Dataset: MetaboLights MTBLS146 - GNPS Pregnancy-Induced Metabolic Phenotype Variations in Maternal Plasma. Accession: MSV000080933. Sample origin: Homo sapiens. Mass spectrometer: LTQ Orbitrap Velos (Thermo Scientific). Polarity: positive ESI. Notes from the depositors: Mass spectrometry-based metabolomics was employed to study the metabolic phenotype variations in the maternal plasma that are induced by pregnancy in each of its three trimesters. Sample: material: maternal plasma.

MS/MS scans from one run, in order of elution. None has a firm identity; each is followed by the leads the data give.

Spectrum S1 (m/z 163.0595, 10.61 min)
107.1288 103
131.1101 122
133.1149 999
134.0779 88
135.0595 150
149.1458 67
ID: Tentative composition C6H11O5+. A better scan would help confirm this. Much of the strong signal is not assigned to this ion.

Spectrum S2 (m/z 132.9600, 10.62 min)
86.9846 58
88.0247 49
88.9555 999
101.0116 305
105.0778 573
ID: Reads as inorganic or metal-containing ion. A better scan would help confirm this.

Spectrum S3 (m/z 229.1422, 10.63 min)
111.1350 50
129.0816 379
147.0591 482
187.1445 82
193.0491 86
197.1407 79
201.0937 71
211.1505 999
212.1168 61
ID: Tentative composition C12H21O4+. A better scan would help confirm this. Much of the strong signal is not assigned to this ion.
